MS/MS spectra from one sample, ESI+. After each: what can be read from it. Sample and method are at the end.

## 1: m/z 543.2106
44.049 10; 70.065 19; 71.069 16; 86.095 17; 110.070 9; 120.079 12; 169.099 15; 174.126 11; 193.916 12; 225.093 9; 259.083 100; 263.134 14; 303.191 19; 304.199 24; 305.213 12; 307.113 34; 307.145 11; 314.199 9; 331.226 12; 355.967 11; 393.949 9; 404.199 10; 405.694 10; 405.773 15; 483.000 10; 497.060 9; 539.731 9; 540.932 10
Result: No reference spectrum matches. Formula: undetermined. Fragments with one fitting formula: 70.065 C4H8N+, 44.049 C2H6N+. Possible markers: 70.065 (proline immonium).

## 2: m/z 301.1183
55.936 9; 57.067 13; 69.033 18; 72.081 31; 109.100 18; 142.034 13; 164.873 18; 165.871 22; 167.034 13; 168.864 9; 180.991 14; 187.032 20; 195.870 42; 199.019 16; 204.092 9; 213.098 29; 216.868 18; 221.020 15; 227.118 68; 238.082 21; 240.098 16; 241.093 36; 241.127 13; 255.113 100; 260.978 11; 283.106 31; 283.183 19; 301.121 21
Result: C16H17N2O4+; most likely C16H16N2O4 as [M+H]+. No structure assigned.

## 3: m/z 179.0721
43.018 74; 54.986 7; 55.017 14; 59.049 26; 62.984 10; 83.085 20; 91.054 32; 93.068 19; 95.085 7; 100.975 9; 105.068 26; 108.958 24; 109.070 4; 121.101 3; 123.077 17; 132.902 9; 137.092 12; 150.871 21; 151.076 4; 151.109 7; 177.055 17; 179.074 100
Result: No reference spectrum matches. Formula: undetermined. Fragments with one fitting formula: 151.076 C9H11O2+, 83.085 C6H11+, 59.049 C3H7O+, 43.018 C2H3O+.

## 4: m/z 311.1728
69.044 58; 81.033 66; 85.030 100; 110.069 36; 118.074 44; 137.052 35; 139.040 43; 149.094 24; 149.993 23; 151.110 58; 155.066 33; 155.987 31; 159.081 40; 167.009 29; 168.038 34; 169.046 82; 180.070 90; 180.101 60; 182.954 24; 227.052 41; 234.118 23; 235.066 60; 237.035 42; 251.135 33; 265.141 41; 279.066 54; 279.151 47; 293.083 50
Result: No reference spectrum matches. Formula: undetermined. Fragments with one fitting formula: 69.044 C3H5N2+.

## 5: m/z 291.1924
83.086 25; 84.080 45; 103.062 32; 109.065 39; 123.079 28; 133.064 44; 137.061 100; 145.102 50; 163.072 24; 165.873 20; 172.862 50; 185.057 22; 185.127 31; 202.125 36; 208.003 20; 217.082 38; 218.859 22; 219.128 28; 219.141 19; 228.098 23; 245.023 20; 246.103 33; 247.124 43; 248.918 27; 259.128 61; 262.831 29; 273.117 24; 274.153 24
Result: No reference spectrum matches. Formula: undetermined. Fragments with one fitting formula: 84.080 C5H10N+, 83.086 C6H11+. Possible markers: 84.080 (lysine or pipecolate immonium).

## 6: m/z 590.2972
70.065 100 [C4H8N+]; 86.097 44 [C5H12N+]; 110.072 29; 116.070 5 [C5H10NO2+]; 127.086 8 [C6H11N2O+]; 155.081 27 [C7H11N2O2+]; 213.085 6; 263.138 44 [C14H19N2O3+]; 264.142 11; 320.693 4; 357.715 9; 400.193 4; 401.198 5; 418.204 5; 464.211 5 [C24H34NO6S+ loss of C5H10N4]; 466.224 4; 488.228 16 [C24H34N5O4S+ loss of C5H10O2]; 488.562 12; 488.900 8; 539.588 10; 539.926 16; 540.259 9; 544.325 5; 577.271 6; 577.776 4
Result: Best ion formula, uncertain: C29H44N5O6S+. The call may need more than this one scan.

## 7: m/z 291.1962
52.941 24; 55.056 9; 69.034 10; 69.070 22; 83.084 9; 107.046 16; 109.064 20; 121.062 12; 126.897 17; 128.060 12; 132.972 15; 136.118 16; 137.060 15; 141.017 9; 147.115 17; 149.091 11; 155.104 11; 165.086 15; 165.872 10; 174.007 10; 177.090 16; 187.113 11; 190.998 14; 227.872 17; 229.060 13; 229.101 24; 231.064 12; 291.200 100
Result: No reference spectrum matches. Formula: undetermined. Fragments with one fitting formula: 83.084 C6H11+, 69.070 C5H9+, 69.034 C4H5O+.

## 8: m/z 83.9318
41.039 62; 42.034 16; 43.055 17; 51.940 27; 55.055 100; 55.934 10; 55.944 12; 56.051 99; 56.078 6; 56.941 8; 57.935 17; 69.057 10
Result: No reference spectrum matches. Formula: undetermined.

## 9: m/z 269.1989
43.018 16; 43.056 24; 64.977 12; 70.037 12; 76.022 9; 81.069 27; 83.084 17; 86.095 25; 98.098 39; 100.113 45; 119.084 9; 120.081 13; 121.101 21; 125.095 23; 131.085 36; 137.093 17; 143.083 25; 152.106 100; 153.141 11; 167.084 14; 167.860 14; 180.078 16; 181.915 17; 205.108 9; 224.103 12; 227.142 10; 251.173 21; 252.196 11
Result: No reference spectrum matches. Formula: undetermined. Fragments with one fitting formula: 131.085 C10H11+, 121.101 C9H13+, 120.081 C8H10N+, 100.113 C6H14N+, 86.095 C5H12N+, 83.084 C6H11+, 43.018 C2H3O+. Possible markers: 86.095 (leucine or isoleucine immonium).

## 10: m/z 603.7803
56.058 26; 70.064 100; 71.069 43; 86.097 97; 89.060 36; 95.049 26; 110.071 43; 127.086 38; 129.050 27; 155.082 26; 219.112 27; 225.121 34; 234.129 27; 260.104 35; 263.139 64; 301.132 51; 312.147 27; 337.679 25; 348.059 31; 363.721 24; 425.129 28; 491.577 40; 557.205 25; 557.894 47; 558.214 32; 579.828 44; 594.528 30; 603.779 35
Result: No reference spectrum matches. Formula: undetermined. Fragments with one fitting formula: 89.060 C4H9O2+, 86.097 C5H12N+, 70.064 C4H8N+. Possible markers: 89.060 (polyethylene glycol unit), 86.097 (leucine or isoleucine immonium), 70.064 (proline immonium).

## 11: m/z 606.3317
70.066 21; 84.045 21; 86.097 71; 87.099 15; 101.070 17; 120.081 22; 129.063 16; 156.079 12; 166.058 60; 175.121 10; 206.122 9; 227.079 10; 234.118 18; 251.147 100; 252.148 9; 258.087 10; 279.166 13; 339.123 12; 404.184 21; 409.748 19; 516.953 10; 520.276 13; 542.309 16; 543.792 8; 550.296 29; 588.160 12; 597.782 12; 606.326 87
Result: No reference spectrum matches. Formula: undetermined. Fragments with one fitting formula: 120.081 C8H10N+, 101.070 C4H9N2O+, 86.097 C5H12N+, 84.045 C4H6NO+, 70.066 C4H8N+. Possible markers: 120.081 (phenylalanine immonium), 86.097 (leucine or isoleucine immonium), 84.045 (glutamate or glutamine fragment).

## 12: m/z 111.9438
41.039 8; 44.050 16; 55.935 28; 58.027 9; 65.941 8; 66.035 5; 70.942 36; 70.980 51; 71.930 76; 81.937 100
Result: Reads as inorganic or metal-containing ion.

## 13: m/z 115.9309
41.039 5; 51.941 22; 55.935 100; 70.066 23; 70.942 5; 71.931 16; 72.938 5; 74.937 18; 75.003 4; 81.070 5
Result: Reads as inorganic or metal-containing ion.

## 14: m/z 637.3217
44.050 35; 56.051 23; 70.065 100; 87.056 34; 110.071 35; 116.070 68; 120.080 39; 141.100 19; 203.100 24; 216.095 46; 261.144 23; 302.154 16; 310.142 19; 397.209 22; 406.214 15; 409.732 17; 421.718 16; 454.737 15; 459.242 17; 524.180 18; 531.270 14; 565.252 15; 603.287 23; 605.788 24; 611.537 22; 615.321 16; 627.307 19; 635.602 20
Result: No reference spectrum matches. Formula: undetermined. Fragments with one fitting formula: 116.070 C5H10NO2+, 87.056 C3H7N2O+, 70.065 C4H8N+, 44.050 C2H6N+. Possible markers: 70.065 (proline immonium).

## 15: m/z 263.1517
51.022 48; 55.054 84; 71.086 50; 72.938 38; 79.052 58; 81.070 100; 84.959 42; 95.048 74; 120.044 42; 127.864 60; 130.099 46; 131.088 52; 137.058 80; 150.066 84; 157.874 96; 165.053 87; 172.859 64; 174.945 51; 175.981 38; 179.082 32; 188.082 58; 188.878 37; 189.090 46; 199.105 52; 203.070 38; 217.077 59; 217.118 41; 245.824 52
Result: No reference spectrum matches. Formula: undetermined. Fragments with one fitting formula: 81.070 C6H9+, 71.086 C5H11+, 55.054 C4H7+, 51.022 C4H3+.

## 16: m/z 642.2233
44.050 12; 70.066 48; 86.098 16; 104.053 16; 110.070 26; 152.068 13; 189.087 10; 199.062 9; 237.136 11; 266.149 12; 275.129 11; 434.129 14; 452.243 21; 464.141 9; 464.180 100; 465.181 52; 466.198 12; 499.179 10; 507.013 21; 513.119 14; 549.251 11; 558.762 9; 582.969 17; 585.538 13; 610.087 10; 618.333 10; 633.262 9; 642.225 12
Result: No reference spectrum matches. Formula: undetermined. Fragments with one fitting formula: 70.066 C4H8N+, 44.050 C2H6N+. Possible markers: 70.066 (proline immonium).

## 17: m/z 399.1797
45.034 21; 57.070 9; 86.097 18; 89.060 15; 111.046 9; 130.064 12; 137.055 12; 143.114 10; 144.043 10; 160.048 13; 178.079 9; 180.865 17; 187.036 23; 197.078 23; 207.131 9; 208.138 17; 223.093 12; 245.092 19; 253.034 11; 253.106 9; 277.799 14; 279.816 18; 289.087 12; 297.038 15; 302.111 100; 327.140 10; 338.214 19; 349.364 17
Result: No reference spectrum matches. Formula: undetermined. Fragments with one fitting formula: 89.060 C4H9O2+, 86.097 C5H12N+, 57.070 C4H9+, 45.034 C2H5O+. Possible markers: 89.060 (polyethylene glycol unit), 86.097 (leucine or isoleucine immonium).

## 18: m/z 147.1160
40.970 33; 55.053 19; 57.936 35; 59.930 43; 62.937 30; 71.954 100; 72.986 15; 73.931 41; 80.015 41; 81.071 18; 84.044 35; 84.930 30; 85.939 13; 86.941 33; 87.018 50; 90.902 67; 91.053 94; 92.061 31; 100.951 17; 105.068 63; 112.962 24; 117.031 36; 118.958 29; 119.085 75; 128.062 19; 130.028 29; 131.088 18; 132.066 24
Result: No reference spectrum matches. Formula: undetermined. Precursor loses C2H4 to 119.085, C3H6 to 105.068, C4H8 to 91.053. Fragments with one fitting formula: 119.085 C9H11+, 55.053 C4H7+.

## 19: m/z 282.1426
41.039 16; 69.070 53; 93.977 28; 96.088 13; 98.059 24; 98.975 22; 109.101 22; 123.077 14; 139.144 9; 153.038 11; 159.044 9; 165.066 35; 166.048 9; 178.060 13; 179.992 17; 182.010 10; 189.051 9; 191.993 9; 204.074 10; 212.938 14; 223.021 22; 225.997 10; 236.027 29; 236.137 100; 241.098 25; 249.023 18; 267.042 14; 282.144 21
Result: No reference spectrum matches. Formula: undetermined. Precursor loses CH2O2 to 236.137. Fragments with one fitting formula: 69.070 C5H9+, 41.039 C3H5+.

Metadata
Sample origin: Homo sapiens
Mass spectrometer: 6545 Q-TOF LC/MS
Study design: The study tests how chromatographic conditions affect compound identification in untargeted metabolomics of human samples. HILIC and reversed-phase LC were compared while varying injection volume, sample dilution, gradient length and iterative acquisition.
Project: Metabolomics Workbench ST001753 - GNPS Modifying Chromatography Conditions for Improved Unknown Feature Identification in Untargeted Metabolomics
